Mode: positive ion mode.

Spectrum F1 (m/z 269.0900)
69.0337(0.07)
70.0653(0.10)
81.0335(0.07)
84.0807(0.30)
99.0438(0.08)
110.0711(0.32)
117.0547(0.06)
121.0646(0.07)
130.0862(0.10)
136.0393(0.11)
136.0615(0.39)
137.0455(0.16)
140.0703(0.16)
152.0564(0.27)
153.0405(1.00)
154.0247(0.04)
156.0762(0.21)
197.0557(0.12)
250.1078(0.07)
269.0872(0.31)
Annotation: Best ion formula, uncertain: C10H13N4O5+. It comes off at 25 s.
Annotated peaks: m/z 69.0337 C4H5O+; m/z 70.0653 C4H8N+; m/z 81.0335 C5H5O+; m/z 84.0807 C5H10N+; m/z 99.0438 C5H7O2+; m/z 110.0711 C5H8N3+; m/z 117.0547 C5H9O3+; m/z 121.0646 C8H9O+; m/z 136.0393 C7H6NO2+; m/z 137.0455 C5H5N4O+; m/z 140.0703 C7H10NO2+; m/z 153.0405 C5H5N4O2+; m/z 154.0247 C5H4N3O3+; m/z 156.0762 C6H10N3O2+; m/z 197.0557 C8H9N2O4+; m/z 269.0872 C10H13N4O5+ (precursor)

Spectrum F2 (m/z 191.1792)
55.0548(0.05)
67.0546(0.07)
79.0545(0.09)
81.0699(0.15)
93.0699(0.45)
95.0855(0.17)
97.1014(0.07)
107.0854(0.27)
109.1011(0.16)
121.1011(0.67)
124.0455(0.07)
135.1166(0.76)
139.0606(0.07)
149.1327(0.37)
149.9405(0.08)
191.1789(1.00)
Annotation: The ion is C14H23+. This scan alone may not settle the call. It comes off at 420 s.
Annotated peaks: m/z 55.0548 C4H7+; m/z 67.0546 C5H7+; m/z 79.0545 C6H7+; m/z 81.0699 C6H9+; m/z 93.0699 C7H9+; m/z 95.0855 C7H11+; m/z 97.1014 C7H13+; m/z 107.0854 C8H11+; m/z 109.1011 C8H13+; m/z 121.1011 C9H13+; m/z 135.1166 C10H15+; m/z 149.1327 C11H17+; m/z 191.1789 C14H23+ (precursor)

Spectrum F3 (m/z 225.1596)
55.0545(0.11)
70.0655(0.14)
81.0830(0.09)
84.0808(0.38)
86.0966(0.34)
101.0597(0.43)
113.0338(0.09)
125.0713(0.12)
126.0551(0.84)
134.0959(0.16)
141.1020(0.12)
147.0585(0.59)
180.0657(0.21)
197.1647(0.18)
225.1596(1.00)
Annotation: Best ion formula, uncertain: C12H21N2O2+. It comes off at 35 s.
Annotated peaks: m/z 55.0545 C4H7+; m/z 70.0655 C4H8N+; m/z 84.0808 C5H10N+; m/z 86.0966 C5H12N+; m/z 101.0597 C5H9O2+; m/z 113.0338 C4H5N2O2+; m/z 125.0713 C6H9N2O+; m/z 126.0551 C6H8NO2+; m/z 134.0959 C9H12N+; m/z 141.1020 C7H13N2O+; m/z 197.1647 C11H21N2O+; m/z 225.1596 C12H21N2O2+ (precursor)

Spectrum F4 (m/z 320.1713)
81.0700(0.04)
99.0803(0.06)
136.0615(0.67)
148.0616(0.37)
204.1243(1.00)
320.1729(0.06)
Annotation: Likely formula C15H21N5O3 ([M+H]+, ion C15H22N5O3+). It comes off at 180 s.
Annotated peaks: m/z 81.0700 C6H9+; m/z 99.0803 C6H11O+; m/z 136.0615 C5H6N5+; m/z 148.0616 C6H6N5+; m/z 204.1243 C10H14N5+; m/z 320.1729 C15H22N5O3+ (precursor)
Ranked candidates for C15H21N5O3 [M+H]+: CC(C)=CCNc1ncnc2c1ncn2C1CC(O)C(CO)O1 30%; 5  -Deoxy-deoxyzeatin riboside, CC(C)=CCNc1ncnc2c1ncn2C1OC(C)C(O)C1O 4%; not listed 66%

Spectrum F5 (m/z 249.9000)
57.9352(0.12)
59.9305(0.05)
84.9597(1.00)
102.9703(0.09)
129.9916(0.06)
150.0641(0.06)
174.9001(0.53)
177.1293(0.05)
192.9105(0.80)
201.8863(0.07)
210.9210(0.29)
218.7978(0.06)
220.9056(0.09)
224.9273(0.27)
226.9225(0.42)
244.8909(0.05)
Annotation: Likely inorganic or metal-containing ion. It comes off at 720 s.

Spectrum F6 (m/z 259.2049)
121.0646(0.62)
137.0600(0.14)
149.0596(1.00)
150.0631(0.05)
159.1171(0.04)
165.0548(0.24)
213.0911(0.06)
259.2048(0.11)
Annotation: Best ion formula, uncertain: C18H27O+. Some main peaks are unassigned, so the spectrum may be mixed. It comes off at 265 s.

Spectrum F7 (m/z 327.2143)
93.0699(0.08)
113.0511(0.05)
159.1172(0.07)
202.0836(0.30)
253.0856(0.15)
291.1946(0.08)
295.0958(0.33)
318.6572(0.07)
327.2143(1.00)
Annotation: Low-mass fragments fit 159.1172 C12H15+, 93.0699 C7H9+. It comes off at 239 s.

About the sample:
Organism or sample type: Mus musculus
MS platform: Q Exactive
Method: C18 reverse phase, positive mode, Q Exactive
Sleep: ad libitum
Treatment: BBS (control)
Time: post stress
Latitude and longitude as deposited: 42.06 N, 87.67 W
Extract: methanol-water (1:1)
Strain: C57BL/6N
Material: stool
Dataset: ONR Primary - Stool
